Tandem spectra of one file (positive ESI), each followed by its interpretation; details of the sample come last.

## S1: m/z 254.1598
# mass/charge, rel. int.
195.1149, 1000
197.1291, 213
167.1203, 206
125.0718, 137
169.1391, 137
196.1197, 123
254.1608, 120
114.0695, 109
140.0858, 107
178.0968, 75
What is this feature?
Best ion formula, uncertain: C11H20N5O2+. A better scan would help confirm this. Much of the strong signal is not assigned to this ion. tR 29 s.

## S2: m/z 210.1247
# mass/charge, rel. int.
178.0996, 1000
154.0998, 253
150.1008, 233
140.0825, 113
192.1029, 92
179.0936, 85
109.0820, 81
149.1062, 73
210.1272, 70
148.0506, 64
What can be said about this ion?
Best ion formula, uncertain: C10H16N3O2+. A better scan would help confirm this. Much of the strong signal is not assigned to this ion. tR 62 s.

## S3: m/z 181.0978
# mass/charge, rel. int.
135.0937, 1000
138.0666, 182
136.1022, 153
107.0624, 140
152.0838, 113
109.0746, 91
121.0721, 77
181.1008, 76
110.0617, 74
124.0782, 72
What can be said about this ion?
Best ion formula, uncertain: C9H13N2O2+. This spectrum alone may not be enough to confirm it. tR 147 s.

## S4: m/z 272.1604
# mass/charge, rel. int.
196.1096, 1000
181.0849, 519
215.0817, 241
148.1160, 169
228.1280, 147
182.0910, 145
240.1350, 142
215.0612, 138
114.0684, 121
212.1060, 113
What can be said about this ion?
Losses from the precursor: CH4O to 240.1350. tR 141 s.

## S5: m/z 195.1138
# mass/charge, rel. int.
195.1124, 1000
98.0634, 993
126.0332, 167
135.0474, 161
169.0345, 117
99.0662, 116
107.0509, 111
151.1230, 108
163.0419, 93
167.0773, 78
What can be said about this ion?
Best ion formula, uncertain: C10H15N2O2+. A better scan would help confirm this. Much of the strong signal is not assigned to this ion. tR 62 s.

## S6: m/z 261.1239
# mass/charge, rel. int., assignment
158.0608, 1000, C10H8NO+ (C4H9NO2 lost)
201.1035, 838, C12H13N2O+ (C2H4O2 lost)
130.0659, 337, C9H8N+ (C5H9NO3 lost)
159.0677, 192, 
188.0918, 158, 
132.0449, 145, C8H6NO+ (C6H11NO2 lost)
261.1216, 140, C14H17N2O3+ (precursor)
184.0771, 137, C12H10NO+ (C2H7NO2 lost)
175.0871, 121, C10H11N2O+ (C4H6O2 lost)
186.0524, 112, 
What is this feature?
Likely formula C14H16N2O3 ([M+H]+, ion C14H17N2O3+). Estimated probability 0.76. tR 145 s.
Structure candidates for C14H16N2O3 [M+H]+, most likely first: 0.22 2-(3-formylindol-1-yl)-N-(2-methoxyethyl)acetamide, COCCNC(=O)Cn1cc(C=O)c2ccccc21; 0.78 other

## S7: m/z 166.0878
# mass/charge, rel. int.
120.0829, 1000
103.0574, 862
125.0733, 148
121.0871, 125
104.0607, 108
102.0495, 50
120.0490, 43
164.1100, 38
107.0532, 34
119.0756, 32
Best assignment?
Losses from the precursor: CH2O2 to 120.0829. Ranked ion formulas (unconfirmed): C6H16NO2S+ (score 0.43, explains 55%). tR 26 s.

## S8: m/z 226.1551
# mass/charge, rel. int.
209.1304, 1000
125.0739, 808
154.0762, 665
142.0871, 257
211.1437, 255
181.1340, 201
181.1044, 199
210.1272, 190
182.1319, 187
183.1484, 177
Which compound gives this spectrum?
Composition C11H20N3O2+; not identified further. A better scan would help confirm this. Much of the strong signal is not assigned to this ion. tR 24 s.

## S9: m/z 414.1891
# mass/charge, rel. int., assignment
184.0735, 1000, C5H15NO4P+
104.1091, 209, 
162.0416, 110, 
231.1236, 77, C11H19O5+ (C5H14NO4P lost)
396.1884, 76, 
143.1115, 57, 
185.0661, 52, 
98.1021, 50, 
110.0703, 49, 
136.0678, 46, 
Best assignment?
Tentatively the lipid LPC 8:1;O2 (C16H32NO9P, [M+H]+). A better scan would help confirm this. Estimated probability 0.76. tR 138 s.

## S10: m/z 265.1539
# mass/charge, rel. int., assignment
219.1495, 1000, C13H19N2O+ (CH2O2 lost)
265.1510, 423, 
220.1331, 111, C13H18NO2+ (CH3NO lost)
117.0754, 102, 
220.1522, 101, 
160.0774, 74, 
118.0689, 69, 
206.1330, 66, 
105.0782, 66, 
122.0637, 64, 
Identity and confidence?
Likely formula C14H20N2O3 ([M+H]+, ion C14H21N2O3+). Class: Carboxylic acids and derivatives. Estimated probability 0.78. tR 96 s.

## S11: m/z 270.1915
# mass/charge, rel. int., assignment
211.1449, 1000, C11H19N2O2+ (CH5N3 lost)
183.1510, 770, 
136.0614, 558, C5H6N5+ (C7H18O2 lost)
212.1432, 164, 
137.0524, 143, 
270.1923, 143, C12H24N5O2+ (precursor)
98.0626, 131, 
141.1044, 97, 
113.1064, 75, C6H13N2+ (C6H11N3O2 lost)
152.0869, 72, 
Best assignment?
Best ion formula, uncertain: C12H24N5O2+. Estimated probability 0.60. tR 54 s.
Structure candidates for C12H23N5O2 [M+H]+, most likely first: 0.39 cyclo(L-Leu-Arg), CC(C)CC1NC(=O)C(CCCNC(=N)N)NC1=O; 0.03 CCC(C)C1NC(=O)C(CCCNC(=N)N)NC1=O (in silico); 0.58 other

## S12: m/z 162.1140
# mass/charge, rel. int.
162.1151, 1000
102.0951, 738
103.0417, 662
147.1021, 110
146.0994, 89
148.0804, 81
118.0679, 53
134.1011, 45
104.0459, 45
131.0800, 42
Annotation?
Losses from the precursor: C3H9N to 103.0417. tR 16 s.

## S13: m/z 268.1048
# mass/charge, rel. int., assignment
136.0628, 1000, 
211.1459, 628, 
183.1481, 380, 
137.0430, 156, 
211.0817, 106, C8H11N4O3+ (C2H3NO lost)
98.0650, 91, 
179.0814, 57, C9H11N2O2+ (CH3N3O2 lost)
141.1047, 54, 
138.1281, 53, 
166.0673, 48, 
What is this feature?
[M+H]+ of C10H13N5O4; a weak lead is Adenosine, Nc1ncnc2c1ncn2C1OC(CO)C(O)C1O or something close to it. Class: Purine nucleosides. Estimated probability 0.56. tR 51 s.
Structure candidates for C10H13N5O4 [M+H]+, most likely first: 0.11 Adenosine, Nc1ncnc2c1ncn2C1OC(CO)C(O)C1O; 0.03 2-(6-aminopurin-9-yl)-5-methoxyoxolane-3,4-diol, COC1OC(n2cnc3c(N)ncnc32)C(O)C1O; 0.86 other

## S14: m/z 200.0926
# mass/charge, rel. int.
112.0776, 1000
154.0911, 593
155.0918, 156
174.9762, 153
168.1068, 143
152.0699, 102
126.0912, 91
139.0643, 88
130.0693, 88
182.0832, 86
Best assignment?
Best ion formula, uncertain: C9H14NO4+. A better scan would help confirm this. Much of the strong signal is not assigned to this ion. tR 87 s.

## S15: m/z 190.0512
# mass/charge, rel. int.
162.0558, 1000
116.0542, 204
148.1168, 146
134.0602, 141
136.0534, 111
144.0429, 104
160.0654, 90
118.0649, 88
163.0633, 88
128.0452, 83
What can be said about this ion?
Composition C7H12NO3S+; not identified further. A better scan would help confirm this. tR 64 s.

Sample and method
Source given for the study: animalia
Mass spectrometer: maXis
Preparation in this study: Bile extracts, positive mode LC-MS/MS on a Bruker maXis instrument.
Method: positive mode LC-MS/MS, maXis
Material: bile
Project: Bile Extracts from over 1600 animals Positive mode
